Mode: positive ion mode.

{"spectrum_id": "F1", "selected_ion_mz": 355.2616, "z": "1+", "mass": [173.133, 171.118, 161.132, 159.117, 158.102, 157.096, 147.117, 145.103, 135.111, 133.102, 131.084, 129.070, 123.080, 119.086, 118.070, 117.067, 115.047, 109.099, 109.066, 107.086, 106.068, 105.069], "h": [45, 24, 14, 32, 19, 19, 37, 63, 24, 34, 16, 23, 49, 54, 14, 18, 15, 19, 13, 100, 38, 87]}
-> Ion formula probably C22H36NaO2+. Observed at 30.6 min.
Peak assignments: 173.133 = C13H17+; 161.132 = C12H17+; 159.117 = C12H15+; 147.117 = C11H15+; 133.102 = C10H13+; 129.070 = C10H9+; 119.086 = C9H11+; 109.066 = C7H9O+; 107.086 = C8H11+; 105.069 = C8H9+

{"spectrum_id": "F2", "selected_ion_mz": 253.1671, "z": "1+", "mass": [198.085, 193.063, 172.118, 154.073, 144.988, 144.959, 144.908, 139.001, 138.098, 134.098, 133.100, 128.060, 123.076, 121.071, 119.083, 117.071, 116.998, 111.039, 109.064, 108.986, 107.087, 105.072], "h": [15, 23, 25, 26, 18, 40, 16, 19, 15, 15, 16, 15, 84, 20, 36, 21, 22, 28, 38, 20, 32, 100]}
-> Fragments with one fitting formula: 117.071 C9H9+. Observed at 30.7 min.

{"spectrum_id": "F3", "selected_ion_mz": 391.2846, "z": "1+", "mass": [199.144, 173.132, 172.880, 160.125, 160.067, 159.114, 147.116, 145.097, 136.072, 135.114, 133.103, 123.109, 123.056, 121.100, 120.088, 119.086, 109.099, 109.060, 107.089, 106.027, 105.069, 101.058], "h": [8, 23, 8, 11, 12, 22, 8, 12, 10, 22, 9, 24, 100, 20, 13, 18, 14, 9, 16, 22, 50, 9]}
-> Ion formula C24H39O4+; adduct and structure open. Some main peaks are unassigned, so the spectrum may be mixed. Observed at 30.7 min.

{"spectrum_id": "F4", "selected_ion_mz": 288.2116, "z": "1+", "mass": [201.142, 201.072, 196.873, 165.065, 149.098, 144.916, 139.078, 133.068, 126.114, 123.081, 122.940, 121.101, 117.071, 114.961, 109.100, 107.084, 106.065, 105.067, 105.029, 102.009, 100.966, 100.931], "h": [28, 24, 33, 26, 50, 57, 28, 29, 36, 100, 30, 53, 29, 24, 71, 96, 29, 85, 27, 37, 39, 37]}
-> No annotation. Observed at 30.7 min.

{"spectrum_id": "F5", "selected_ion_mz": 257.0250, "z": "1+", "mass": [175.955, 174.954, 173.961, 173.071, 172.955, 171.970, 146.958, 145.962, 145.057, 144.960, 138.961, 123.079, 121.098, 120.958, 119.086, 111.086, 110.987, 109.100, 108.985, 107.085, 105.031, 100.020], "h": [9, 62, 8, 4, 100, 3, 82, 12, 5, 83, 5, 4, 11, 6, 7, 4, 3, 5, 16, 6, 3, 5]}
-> Reads as inorganic or metal-containing ion. Observed at 30.7 min.

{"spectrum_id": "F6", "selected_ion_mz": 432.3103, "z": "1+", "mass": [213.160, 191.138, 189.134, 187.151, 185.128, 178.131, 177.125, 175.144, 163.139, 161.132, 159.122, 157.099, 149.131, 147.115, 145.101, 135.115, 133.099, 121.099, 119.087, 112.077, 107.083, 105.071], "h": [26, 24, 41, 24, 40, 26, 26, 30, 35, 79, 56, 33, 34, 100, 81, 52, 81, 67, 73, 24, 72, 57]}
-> Ion formula C26H42NO4+; adduct and structure open. Some main peaks are unassigned, so the spectrum may be mixed. Observed at 30.8 min.

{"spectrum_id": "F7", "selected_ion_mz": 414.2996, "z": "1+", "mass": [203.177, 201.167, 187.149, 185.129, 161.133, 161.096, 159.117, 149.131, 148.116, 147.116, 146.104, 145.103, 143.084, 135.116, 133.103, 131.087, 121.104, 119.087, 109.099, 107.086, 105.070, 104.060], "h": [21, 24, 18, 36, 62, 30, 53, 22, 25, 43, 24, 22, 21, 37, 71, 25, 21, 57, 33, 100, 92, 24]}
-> Ion formula C26H40NO3+; adduct and structure open. This scan alone may not settle the call. Observed at 30.8 min.

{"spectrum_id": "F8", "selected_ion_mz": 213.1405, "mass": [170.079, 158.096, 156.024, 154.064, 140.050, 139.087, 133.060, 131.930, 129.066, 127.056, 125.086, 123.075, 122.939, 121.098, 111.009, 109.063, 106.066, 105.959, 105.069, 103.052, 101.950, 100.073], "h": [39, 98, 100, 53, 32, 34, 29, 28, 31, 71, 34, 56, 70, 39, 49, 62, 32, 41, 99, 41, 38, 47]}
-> Fragments with one fitting formula: 106.066 C7H8N+. Observed at 30.9 min.

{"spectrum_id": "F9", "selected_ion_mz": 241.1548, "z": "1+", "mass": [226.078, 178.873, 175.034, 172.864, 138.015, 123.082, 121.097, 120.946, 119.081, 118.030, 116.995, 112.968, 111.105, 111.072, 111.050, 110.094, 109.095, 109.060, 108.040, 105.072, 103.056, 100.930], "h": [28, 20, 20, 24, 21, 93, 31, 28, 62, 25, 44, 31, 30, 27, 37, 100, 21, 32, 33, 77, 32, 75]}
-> Ion formula probably C12H21N2O3+. This scan alone may not settle the call. Some main peaks are unassigned, so the spectrum may be mixed. Observed at 30.9 min.

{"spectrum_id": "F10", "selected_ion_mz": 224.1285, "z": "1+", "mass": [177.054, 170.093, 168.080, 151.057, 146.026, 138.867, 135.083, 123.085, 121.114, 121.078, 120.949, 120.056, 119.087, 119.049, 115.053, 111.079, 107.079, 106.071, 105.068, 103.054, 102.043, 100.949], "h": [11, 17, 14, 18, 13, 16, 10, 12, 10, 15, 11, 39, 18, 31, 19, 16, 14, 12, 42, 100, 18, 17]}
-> Ion formula probably C12H18NO3+. This scan alone may not settle the call. Observed at 31.1 min.

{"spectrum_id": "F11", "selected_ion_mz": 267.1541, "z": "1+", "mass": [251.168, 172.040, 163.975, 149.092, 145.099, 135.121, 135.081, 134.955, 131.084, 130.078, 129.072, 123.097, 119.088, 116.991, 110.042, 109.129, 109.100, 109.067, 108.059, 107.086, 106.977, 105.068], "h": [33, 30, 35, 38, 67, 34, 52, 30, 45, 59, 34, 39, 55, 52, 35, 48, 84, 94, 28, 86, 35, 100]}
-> Fragments with one fitting formula: 149.092 C5H13N2O3+, 135.081 C9H11O+, 107.086 C8H11+. Observed at 31.1 min.

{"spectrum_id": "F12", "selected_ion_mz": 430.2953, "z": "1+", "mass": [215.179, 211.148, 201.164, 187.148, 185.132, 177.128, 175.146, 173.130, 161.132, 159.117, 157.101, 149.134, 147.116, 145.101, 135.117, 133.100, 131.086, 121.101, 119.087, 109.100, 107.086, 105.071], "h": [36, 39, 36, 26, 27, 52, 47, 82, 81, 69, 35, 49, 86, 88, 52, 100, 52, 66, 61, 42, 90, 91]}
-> Ion formula probably C26H40NO4+. Another ion of the same compound would help confirm this. Observed at 31.1 min.
Peak assignments: 215.179 = C16H23+; 211.148 = C16H19+; 201.164 = C15H21+; 187.148 = C14H19+; 185.132 = C14H17+; 177.128 = C12H17O+; 161.132 = C12H17+; 159.117 = C12H15+; 157.101 = C12H13+; 145.101 = C11H13+; 135.117 = C10H15+; 131.086 = C10H11+; 121.101 = C9H13+; 119.087 = C9H11+; 107.086 = C8H11+; 105.071 = C8H9+

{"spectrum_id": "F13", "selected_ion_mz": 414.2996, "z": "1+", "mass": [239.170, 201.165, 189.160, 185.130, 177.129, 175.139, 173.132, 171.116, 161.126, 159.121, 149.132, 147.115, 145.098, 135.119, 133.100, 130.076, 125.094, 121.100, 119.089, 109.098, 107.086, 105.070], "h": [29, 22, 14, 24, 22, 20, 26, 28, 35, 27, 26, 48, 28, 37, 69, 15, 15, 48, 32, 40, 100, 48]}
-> Ion formula C26H40NO3+; adduct and structure open. This scan alone may not settle the call. Observed at 31.2 min.

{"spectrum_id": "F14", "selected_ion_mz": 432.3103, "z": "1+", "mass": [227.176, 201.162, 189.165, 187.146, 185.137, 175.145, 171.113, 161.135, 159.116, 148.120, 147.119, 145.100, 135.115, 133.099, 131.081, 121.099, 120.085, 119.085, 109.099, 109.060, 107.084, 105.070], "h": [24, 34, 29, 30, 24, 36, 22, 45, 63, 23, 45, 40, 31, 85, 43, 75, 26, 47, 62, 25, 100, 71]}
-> Ion formula probably C26H42NO4+. Another ion of the same compound would help confirm this. Some main peaks are unassigned, so the spectrum may be mixed. Observed at 31.2 min.

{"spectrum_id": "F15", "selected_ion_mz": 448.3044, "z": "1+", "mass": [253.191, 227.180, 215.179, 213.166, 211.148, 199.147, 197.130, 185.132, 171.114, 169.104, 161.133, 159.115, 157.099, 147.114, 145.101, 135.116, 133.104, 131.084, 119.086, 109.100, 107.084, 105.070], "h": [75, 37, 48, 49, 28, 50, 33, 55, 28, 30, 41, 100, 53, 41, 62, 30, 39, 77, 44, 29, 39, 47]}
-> Ion formula probably C26H42NO5+. Observed at 31.2 min.

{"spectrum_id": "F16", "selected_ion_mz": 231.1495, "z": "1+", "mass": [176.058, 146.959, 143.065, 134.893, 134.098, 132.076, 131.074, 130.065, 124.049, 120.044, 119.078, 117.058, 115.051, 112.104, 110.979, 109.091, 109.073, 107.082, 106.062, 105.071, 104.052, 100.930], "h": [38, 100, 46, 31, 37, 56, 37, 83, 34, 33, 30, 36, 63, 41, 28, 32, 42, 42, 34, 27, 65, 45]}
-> Ion formula probably C14H19N2O+. Some main peaks are unassigned, so the spectrum may be mixed. Observed at 31.3 min.

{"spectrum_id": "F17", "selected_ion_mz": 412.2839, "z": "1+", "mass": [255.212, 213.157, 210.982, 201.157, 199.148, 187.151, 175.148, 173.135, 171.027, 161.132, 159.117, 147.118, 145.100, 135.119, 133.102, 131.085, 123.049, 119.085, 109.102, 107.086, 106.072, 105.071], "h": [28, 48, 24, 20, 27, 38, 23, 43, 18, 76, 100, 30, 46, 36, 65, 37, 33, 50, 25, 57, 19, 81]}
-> Ion formula probably C26H38NO3+. This scan alone may not settle the call. Observed at 31.3 min.

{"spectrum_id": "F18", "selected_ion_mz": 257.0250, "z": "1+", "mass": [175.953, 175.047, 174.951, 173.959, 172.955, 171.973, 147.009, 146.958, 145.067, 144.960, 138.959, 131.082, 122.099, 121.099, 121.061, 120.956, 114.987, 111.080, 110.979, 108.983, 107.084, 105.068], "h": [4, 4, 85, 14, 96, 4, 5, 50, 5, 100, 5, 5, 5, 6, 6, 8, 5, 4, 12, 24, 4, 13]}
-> Reads as inorganic or metal-containing ion. Observed at 31.3 min.

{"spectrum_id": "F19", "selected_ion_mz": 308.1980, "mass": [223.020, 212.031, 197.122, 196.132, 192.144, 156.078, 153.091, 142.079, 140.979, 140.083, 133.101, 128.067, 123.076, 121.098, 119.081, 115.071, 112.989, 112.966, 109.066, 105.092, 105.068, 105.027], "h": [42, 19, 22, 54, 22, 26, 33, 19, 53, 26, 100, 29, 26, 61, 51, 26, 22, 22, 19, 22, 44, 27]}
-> Ion formula probably C16H26N3O3+. This scan alone may not settle the call. Observed at 31.3 min.

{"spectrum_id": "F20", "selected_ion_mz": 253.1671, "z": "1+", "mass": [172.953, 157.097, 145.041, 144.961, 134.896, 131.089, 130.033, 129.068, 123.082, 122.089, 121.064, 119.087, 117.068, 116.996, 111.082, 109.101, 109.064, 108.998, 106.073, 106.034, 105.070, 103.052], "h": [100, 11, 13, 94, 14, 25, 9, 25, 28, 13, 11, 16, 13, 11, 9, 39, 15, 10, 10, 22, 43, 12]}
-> Fragments with one fitting formula: 109.101 C8H13+, 105.070 C8H9+. Observed at 31.4 min.

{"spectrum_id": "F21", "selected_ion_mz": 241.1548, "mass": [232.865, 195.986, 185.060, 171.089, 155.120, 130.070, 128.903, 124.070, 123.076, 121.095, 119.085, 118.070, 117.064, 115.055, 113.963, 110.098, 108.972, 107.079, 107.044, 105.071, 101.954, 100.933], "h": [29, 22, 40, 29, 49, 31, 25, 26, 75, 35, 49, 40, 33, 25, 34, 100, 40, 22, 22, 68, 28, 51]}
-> Ion formula probably C12H21N2O3+. Some main peaks are unassigned, so the spectrum may be mixed. Observed at 31.4 min.

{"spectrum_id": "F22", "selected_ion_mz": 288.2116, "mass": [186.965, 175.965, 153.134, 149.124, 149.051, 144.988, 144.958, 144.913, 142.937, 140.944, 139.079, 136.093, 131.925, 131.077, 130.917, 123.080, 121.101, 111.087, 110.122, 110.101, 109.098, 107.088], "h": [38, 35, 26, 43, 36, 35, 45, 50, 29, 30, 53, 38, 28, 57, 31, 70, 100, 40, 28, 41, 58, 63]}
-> Unknown. Observed at 31.4 min.

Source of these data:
Listed for the study as a whole: rat, mouse
Acquired on: 6530 QTOF/MS
Preparation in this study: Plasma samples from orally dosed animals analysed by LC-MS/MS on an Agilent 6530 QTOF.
Time: 2 h
Material: plasma
Dataset: sildenafil oral dosing in vivo data at rat, mouse
Keywords: sildenafil, in vivo, oral dosing, rat, mouse
